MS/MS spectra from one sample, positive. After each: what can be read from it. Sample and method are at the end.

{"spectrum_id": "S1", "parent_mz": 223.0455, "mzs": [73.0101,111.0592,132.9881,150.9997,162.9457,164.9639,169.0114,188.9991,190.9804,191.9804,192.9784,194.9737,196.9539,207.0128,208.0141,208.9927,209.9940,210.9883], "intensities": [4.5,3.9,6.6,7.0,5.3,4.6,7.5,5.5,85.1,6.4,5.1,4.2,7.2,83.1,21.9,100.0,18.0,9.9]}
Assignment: Likely inorganic or metal-containing ion. A better scan would help confirm this. Observed at 276 s.

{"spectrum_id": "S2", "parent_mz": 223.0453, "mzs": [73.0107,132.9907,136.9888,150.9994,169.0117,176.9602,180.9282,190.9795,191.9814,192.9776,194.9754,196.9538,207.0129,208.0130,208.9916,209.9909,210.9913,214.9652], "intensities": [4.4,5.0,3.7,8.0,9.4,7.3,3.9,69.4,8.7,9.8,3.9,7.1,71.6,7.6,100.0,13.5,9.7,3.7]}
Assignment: Likely inorganic or metal-containing ion. A better scan would help confirm this. Observed at 187 s.

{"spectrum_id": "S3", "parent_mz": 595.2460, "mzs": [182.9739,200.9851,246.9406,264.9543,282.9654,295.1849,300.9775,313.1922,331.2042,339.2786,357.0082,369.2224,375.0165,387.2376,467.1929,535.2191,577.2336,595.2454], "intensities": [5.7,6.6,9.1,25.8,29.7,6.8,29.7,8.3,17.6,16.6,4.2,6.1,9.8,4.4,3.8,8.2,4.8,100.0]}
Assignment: Neutral losses: H2O to 577.2336, C2H4O2 to 535.2191. No formula scored well. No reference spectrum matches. Observed at 295 s.

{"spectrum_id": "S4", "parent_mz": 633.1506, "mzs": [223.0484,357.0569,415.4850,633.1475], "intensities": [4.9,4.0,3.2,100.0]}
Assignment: Best ion formula, uncertain: C27H30NaO16+. A better scan would help confirm this. Observed at 65 s.

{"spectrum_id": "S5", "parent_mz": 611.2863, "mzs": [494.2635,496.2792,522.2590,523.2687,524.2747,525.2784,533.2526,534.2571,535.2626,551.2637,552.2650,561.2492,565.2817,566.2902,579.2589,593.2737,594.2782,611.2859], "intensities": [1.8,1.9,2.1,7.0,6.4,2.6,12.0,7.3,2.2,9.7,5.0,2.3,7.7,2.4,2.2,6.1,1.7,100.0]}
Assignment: C35H39N4O6+; most likely C35H38N4O6 as [M+H]+. No structure assigned. Class: Tetrapyrroles and derivatives. A better scan would help confirm this. Observed at 328 s.
Assigned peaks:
m/z 523.2687 C32H35N4O3+
m/z 533.2526 C33H33N4O3+
m/z 534.2571 C30H36N3O6+
m/z 551.2637 C33H35N4O4+
m/z 561.2492 C34H33N4O4+
m/z 565.2817 C34H37N4O4+
m/z 579.2589 C34H35N4O5+
m/z 593.2737 C35H37N4O5+
m/z 611.2859 C35H39N4O6+ (precursor)

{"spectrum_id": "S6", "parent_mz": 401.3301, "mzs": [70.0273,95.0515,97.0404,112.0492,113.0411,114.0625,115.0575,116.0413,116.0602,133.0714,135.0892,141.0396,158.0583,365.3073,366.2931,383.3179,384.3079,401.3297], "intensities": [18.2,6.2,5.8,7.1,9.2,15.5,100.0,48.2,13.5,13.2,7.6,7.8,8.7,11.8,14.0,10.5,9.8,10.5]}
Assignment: Neutral losses: H2O to 383.3179, 2 H2O to 365.3073. By mass alone: 112.0492 C4H6N3O+, 97.0404 C4H5N2O+. No formula scored well. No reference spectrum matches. Observed at 271 s.

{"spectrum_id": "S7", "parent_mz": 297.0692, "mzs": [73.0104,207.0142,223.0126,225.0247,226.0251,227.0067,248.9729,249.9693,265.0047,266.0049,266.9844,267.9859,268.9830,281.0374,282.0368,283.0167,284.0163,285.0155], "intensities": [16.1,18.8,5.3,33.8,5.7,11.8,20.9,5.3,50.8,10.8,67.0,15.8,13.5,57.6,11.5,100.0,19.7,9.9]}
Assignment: Likely metal adduct ion. Observed at 332 s.

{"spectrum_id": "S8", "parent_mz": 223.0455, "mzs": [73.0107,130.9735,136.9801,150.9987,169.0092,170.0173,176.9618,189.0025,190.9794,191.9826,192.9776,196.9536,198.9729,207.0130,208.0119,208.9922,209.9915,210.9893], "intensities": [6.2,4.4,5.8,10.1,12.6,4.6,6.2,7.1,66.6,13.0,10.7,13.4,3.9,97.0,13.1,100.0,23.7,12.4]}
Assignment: Likely inorganic or metal-containing ion. A better scan would help confirm this. Observed at 186 s.

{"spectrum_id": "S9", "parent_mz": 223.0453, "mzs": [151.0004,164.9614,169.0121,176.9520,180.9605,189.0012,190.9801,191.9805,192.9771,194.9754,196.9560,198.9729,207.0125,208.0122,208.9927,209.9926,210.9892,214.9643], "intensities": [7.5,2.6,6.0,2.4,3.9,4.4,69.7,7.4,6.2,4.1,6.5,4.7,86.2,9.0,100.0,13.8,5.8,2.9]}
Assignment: Likely inorganic or metal-containing ion. A better scan would help confirm this. Observed at 182 s.

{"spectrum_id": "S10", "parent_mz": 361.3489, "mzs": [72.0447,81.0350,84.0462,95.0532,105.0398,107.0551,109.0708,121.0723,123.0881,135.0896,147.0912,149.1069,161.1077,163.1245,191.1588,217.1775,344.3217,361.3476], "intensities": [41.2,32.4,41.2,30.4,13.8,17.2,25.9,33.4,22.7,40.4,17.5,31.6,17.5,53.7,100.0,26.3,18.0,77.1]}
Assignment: By mass alone: 149.1069 C9H13N2+, 147.0912 C9H11N2+, 72.0447 C3H6NO+. No formula scored well. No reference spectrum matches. Observed at 221 s.

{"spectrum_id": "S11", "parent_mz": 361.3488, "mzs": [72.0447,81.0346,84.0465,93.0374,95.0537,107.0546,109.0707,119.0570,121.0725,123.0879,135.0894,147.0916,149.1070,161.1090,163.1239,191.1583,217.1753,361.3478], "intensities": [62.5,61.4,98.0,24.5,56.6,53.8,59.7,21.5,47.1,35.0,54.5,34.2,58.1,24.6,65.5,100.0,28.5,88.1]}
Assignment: By mass alone: 81.0346 C5H5O+, 72.0447 C3H6NO+. No formula scored well. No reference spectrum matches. Observed at 222 s.

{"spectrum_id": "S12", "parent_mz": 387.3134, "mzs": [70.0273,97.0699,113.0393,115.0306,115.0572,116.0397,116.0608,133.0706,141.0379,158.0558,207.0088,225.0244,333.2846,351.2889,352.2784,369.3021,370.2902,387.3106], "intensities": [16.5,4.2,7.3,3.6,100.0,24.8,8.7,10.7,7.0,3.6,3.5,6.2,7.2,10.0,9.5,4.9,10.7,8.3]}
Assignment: Neutral losses: 2 H2O to 351.2889. By mass alone: 113.0393 C9H5+, 70.0273 C3H4NO+. No formula scored well. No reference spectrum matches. Observed at 249 s.

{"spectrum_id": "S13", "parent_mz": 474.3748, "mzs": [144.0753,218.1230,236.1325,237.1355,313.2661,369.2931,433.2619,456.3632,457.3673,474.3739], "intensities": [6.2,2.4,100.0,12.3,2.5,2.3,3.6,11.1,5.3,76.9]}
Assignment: By mass alone: 144.0753 C5H10N3O2+. Ranked ion formulas (unconfirmed): C26H53NO4P+ (score 0.39, explains 78%). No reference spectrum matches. Observed at 330 s.

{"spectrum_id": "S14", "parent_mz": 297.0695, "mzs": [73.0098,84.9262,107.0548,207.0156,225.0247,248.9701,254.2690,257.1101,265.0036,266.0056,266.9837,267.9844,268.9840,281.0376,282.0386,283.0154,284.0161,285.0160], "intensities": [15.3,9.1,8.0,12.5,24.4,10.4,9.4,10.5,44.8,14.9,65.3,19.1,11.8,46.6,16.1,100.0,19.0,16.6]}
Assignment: Likely metal adduct ion. Observed at 279 s.

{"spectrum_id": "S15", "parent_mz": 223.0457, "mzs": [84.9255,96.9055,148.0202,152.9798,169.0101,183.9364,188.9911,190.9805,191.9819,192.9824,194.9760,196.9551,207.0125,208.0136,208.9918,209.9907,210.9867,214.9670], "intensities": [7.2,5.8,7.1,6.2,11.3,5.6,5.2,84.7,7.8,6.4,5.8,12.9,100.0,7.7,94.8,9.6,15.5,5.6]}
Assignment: Likely inorganic or metal-containing ion. A better scan would help confirm this. Observed at 278 s.

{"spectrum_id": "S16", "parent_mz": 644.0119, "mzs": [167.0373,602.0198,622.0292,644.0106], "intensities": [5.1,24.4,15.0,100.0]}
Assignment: Likely inorganic or metal-containing ion. A better scan would help confirm this. Observed at 3 s.

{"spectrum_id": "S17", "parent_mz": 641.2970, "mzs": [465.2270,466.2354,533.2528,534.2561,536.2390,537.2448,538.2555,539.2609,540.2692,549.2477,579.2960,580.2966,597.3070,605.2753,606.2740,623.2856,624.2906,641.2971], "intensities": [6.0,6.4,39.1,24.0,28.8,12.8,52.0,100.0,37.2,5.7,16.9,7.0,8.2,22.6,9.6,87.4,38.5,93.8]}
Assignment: Ranked ion formulas (unconfirmed): C36H43F2O8+ (score 0.49, explains 97%); C28H50O14P+ (score 0.34, explains 97%). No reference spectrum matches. Observed at 327 s.

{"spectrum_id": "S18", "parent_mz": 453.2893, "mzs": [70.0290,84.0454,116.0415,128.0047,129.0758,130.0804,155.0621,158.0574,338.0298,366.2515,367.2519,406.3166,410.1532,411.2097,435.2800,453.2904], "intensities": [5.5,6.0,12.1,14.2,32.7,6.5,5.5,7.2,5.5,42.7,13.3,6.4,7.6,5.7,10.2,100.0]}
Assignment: By mass alone: 84.0454 C4H6NO+, 70.0290 C3H4NO+. No formula scored well. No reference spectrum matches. Observed at 307 s.

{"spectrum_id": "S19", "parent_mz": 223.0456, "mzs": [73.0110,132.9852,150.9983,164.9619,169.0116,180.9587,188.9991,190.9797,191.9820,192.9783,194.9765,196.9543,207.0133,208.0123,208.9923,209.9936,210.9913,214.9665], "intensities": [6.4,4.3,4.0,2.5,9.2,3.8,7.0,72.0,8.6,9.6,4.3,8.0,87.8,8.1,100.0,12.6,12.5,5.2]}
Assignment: Likely inorganic or metal-containing ion. A better scan would help confirm this. Observed at 273 s.

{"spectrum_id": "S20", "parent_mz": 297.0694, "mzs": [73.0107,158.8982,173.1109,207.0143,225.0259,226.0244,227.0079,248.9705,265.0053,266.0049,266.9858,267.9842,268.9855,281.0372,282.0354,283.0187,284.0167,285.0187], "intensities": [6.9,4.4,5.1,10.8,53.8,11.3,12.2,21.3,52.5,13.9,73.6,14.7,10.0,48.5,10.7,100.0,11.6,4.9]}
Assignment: Likely metal adduct ion. Observed at 277 s.

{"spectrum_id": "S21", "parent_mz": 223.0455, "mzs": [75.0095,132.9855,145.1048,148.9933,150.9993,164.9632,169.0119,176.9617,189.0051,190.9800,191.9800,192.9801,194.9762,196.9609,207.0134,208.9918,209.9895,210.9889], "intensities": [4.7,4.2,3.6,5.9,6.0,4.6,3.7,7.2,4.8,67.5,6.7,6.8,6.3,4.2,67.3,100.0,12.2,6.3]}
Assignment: Likely inorganic or metal-containing ion. A better scan would help confirm this. Observed at 189 s.

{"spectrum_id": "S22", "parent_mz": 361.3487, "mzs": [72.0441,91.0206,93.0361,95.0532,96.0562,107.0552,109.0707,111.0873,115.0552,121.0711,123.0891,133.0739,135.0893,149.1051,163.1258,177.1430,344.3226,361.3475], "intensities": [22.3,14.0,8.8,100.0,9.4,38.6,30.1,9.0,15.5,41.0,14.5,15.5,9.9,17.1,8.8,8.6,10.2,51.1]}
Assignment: By mass alone: 115.0552 C9H7+, 72.0441 C3H6NO+. No formula scored well. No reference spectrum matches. Observed at 213 s.

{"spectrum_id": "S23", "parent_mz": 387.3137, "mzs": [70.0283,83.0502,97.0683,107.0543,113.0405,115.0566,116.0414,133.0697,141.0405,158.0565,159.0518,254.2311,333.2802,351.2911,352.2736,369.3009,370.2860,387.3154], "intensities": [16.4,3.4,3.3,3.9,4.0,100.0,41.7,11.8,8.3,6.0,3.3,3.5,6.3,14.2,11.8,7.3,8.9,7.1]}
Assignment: Neutral losses: H2O + NH3 to 352.2736, 2 H2O to 351.2911. By mass alone: 70.0283 C3H4NO+. No formula scored well. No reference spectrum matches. Observed at 252 s.

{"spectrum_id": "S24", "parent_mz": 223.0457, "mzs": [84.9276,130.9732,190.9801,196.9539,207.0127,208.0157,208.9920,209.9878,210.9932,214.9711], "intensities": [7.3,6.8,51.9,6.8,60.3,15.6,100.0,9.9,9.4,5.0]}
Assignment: Likely inorganic or metal-containing ion. A better scan would help confirm this. Observed at 280 s.

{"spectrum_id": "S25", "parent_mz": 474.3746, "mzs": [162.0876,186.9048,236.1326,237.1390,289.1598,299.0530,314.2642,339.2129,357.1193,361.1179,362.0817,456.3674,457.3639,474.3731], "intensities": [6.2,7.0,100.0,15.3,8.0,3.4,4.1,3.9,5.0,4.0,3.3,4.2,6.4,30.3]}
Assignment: Ranked ion formulas (unconfirmed): C26H53NO4P+ (score 0.19, explains 49%). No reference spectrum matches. Observed at 322 s.

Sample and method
Organism or sample type: Rivulariaceae (cyanobacteria)
Instrument: maXis
Sample: method: C18 reversed phase LC-MS/MS, maXis Q-TOF, ESI
Project: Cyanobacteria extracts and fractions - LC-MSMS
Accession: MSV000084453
